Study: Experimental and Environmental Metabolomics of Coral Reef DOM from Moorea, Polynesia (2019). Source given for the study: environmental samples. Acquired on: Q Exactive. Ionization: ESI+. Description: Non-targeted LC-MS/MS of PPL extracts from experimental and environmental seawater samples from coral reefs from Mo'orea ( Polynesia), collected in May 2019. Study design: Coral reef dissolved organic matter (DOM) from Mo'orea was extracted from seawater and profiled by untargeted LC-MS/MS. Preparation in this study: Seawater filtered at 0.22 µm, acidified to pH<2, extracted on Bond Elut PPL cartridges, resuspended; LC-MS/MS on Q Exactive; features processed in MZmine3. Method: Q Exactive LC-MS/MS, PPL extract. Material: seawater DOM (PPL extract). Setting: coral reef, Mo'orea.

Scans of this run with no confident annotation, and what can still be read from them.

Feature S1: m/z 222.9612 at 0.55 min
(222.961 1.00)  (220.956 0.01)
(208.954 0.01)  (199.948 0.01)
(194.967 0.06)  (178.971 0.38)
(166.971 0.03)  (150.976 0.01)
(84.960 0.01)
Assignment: Likely inorganic or metal-containing ion. (p = 0.80)

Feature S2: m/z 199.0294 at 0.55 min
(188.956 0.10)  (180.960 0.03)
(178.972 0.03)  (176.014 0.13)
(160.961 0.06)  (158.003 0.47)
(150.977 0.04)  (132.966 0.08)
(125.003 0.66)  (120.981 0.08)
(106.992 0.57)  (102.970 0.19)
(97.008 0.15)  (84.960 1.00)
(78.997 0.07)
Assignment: Reads as calcium adduct ion (CaC8H7N4+). (p = 0.72)

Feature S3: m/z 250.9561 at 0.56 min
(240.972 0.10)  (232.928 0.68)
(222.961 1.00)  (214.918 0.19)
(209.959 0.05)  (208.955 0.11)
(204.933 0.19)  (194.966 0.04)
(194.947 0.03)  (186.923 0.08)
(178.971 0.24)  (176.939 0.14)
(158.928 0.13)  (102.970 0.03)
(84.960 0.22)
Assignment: Likely inorganic or metal-containing ion. (p = 0.80)

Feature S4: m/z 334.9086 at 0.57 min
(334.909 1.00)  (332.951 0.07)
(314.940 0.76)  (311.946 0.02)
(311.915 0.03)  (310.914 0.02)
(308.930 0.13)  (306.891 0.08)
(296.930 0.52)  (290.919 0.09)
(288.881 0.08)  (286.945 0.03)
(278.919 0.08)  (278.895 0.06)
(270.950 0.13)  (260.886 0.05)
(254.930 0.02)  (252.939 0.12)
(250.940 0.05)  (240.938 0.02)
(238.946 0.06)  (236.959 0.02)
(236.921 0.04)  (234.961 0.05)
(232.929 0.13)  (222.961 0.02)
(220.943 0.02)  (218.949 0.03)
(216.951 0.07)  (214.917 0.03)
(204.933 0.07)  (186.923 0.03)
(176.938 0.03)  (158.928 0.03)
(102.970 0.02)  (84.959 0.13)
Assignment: Likely inorganic or metal-containing ion. (p = 0.65)

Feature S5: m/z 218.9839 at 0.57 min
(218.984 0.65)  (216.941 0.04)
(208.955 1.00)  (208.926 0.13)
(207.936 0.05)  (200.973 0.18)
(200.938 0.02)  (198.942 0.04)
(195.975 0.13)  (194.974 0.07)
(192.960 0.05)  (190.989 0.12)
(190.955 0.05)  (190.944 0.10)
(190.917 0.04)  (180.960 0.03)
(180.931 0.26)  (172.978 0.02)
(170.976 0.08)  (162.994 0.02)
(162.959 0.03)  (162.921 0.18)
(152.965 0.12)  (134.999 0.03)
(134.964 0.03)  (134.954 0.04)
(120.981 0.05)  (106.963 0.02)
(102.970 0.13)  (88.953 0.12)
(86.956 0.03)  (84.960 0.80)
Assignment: Likely inorganic or metal-containing ion. (p = 0.80)

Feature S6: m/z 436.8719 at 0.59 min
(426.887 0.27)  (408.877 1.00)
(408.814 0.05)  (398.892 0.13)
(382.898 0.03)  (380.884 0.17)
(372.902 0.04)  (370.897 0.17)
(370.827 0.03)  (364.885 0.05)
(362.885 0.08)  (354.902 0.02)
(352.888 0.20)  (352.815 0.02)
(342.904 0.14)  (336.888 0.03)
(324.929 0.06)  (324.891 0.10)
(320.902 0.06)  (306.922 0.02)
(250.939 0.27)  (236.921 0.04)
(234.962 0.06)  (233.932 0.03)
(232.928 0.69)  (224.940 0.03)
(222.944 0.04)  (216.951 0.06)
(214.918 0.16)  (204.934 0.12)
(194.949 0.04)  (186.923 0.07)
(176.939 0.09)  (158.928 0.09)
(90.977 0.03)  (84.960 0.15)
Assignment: Likely inorganic or metal-containing ion. (p = 0.65)

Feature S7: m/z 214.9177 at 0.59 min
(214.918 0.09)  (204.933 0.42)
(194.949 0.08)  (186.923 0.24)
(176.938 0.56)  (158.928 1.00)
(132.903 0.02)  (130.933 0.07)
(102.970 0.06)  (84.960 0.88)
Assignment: Likely inorganic or metal-containing ion. (p = 0.80)

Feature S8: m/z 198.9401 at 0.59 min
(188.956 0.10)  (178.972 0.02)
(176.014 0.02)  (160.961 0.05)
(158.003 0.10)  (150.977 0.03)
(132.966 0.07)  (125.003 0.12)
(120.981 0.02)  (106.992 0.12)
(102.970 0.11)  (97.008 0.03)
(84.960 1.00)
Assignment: Likely inorganic or metal-containing ion. (p = 0.80)

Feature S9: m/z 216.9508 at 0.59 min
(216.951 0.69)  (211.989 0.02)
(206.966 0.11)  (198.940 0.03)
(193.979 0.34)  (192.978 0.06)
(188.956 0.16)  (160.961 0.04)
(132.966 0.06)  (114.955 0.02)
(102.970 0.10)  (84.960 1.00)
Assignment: Likely inorganic or metal-containing ion. (p = 0.80)

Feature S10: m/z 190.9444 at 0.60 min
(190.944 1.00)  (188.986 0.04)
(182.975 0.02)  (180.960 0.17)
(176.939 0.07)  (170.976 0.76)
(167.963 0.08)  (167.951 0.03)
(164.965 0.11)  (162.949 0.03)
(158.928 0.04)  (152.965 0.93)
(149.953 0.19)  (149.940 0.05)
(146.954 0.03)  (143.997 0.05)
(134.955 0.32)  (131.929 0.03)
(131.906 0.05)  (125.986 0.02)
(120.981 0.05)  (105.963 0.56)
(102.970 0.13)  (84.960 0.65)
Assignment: Likely inorganic or metal-containing ion. (p = 0.80)

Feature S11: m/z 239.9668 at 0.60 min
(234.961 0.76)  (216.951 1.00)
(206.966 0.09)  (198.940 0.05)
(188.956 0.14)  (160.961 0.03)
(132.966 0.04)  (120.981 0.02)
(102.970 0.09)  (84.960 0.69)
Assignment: Likely inorganic or metal-containing ion. (p = 0.80)

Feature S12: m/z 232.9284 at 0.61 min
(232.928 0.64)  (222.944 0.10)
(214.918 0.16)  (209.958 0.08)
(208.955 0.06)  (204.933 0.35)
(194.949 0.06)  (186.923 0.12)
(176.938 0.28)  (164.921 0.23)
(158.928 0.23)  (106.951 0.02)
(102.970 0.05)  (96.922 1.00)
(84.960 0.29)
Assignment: Likely inorganic or metal-containing ion. (p = 0.80)

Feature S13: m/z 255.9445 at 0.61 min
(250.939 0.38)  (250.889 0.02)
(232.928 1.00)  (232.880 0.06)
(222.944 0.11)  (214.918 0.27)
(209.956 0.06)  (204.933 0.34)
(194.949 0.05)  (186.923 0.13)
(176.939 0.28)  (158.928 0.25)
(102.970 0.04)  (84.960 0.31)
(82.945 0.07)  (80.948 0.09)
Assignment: Likely inorganic or metal-containing ion. (p = 0.80)

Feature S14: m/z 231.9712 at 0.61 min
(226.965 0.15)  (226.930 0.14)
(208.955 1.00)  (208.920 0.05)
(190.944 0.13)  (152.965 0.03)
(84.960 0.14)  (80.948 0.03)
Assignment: Likely inorganic or metal-containing ion. (p = 0.80)

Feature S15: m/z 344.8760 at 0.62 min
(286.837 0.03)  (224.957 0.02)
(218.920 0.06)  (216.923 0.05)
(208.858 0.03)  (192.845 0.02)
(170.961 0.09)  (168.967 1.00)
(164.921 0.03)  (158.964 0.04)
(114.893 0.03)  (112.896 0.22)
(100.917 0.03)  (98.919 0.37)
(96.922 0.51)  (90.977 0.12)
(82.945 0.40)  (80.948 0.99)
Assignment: Likely inorganic or metal-containing ion. (p = 0.80)

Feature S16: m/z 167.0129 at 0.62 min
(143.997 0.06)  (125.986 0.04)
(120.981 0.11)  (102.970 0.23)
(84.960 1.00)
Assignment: Likely inorganic or metal-containing ion. (p = 0.80)
